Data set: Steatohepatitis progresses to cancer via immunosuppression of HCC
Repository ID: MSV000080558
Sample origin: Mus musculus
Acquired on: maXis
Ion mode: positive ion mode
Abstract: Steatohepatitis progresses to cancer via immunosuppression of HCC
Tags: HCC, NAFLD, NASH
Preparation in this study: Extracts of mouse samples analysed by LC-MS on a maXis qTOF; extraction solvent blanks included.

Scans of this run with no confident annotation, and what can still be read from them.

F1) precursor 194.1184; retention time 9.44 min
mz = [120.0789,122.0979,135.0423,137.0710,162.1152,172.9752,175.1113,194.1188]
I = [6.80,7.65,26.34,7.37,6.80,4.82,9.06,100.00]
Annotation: Ion formula probably C11H16NO2+.

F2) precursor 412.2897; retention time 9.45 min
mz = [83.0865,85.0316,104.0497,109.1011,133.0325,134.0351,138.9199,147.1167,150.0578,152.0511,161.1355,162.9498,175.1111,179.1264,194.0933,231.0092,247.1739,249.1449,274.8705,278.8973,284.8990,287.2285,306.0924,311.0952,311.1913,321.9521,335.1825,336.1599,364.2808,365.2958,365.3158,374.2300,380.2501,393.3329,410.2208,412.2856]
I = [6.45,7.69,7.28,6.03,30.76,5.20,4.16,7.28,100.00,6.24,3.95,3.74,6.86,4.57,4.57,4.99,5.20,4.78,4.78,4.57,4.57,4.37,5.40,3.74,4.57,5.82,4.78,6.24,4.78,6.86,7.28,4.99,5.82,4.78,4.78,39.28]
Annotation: Likely the lipid FA 18:2 amide of methionine (C23H41NO3S, [M+H]+). (p = 0.75).
Fragment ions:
- 83.0865 C6H11+
- 104.0497 C7H6N+
- 109.1011 C8H13+
- 133.0325 C5H9O2S+
- 147.1167 C11H15+
- 150.0578 C5H12NO2S+
- 175.1111 C12H15O+
- 247.1739 C13H27O2S+
- 412.2856 precursor

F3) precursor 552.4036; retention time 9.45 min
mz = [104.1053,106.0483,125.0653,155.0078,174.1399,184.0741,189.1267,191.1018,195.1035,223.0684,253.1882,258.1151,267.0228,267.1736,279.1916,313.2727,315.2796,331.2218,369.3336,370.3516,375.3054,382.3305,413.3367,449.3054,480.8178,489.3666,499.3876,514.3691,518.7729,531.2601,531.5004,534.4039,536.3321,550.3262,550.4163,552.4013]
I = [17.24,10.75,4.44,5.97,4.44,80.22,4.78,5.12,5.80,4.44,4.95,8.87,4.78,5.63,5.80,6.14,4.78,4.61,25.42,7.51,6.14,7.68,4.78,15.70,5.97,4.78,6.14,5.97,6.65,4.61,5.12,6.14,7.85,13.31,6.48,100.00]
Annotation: A weak lead: LPC 20:0, C28H58NO7P, [M+H]+. (p = 0.60).
Fragment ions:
- 184.0741 C5H15NO4P+
- 189.1267 C13H17O+
- 313.2727 C19H37O3+
- 382.3305 C23H44NO3+
- 449.3054 C23H46O6P+
- 552.4013 precursor

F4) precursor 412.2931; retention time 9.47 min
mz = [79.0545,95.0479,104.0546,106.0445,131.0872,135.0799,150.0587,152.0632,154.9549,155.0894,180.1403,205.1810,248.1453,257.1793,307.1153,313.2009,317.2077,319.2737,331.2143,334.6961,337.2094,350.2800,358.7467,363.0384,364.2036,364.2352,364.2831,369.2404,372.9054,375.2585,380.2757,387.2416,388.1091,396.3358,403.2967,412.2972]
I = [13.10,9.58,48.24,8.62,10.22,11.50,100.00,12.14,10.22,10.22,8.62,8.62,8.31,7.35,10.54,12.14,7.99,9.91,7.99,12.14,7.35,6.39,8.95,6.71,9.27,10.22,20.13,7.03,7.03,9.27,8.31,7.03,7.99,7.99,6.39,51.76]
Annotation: Small ions: 79.0545 C6H7+.

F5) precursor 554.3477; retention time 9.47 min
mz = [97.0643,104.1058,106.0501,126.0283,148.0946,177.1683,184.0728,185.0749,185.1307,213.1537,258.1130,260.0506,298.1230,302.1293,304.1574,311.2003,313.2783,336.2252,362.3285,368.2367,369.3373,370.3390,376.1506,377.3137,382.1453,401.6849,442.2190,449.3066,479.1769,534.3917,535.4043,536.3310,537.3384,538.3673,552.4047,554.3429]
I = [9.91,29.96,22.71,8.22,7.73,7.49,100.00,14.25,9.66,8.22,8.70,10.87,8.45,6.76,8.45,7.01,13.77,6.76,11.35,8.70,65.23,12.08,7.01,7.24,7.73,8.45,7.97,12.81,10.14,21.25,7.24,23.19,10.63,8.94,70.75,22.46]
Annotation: Ion formula probably C26H53NO9P+. This scan alone may not settle the call.

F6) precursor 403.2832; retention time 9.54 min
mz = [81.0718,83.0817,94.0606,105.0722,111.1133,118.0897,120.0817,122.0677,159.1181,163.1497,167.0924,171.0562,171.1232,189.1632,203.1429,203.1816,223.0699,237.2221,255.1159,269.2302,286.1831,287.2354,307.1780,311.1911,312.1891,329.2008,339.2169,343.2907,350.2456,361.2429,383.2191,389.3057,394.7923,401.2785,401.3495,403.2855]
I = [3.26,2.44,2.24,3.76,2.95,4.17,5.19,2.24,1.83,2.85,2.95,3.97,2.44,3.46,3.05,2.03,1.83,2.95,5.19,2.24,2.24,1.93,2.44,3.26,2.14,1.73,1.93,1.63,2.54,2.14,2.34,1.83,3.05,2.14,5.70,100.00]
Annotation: Small ions: 159.1181 C12H15+, 120.0817 C8H10N+.

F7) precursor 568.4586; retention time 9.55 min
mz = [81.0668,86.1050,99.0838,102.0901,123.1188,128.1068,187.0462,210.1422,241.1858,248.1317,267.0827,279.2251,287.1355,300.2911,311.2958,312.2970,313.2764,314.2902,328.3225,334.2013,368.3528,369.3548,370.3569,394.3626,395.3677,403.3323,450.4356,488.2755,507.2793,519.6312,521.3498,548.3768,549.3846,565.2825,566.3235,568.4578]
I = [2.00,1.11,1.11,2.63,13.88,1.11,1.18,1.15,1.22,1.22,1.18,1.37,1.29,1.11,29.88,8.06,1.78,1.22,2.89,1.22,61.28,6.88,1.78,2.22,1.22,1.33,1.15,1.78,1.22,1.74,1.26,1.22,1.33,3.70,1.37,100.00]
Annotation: Likely formula C33H61NO6 ([M+H]+, ion C33H62NO6+). This scan alone may not settle the call. (p = 0.82).
Fragment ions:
- 311.2958 C20H39O2+
- 328.3225 C20H42NO2+
- 368.3528 C23H46NO2+
- 568.4578 precursor
Candidates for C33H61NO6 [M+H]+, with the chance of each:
- 0.18 CCCCCCCCCCCCCCCCCC(=O)OCCN1C(C)(C)CC(OC(=O)CCC(=O)O)CC1(C)C (in silico)
- 0.82 none of these

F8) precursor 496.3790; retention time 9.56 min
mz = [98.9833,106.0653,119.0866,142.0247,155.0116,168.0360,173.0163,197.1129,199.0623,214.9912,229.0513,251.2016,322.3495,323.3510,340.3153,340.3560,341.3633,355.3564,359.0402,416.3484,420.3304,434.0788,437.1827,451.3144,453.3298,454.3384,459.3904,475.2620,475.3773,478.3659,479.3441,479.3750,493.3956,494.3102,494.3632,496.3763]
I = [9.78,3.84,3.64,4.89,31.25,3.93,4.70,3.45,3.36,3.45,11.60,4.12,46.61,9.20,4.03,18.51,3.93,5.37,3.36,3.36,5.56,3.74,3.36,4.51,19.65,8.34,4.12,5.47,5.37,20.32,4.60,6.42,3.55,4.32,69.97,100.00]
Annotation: Ion formula C25H55NO6P+; adduct and structure open. Class: Glycerophospholipids. (p = 0.99).
Fragment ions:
- 98.9833 H4O4P+
- 106.0653 C7H8N+
- 119.0866 C9H11+
- 155.0116 C3H8O5P+
- 251.2016 C16H27O2+
- 322.3495 C22H44N+
- 340.3560 C22H46NO+
- 355.3564 C23H47O2+
- 478.3659 C25H53NO5P+ (loss of H2O)
- 496.3763 precursor
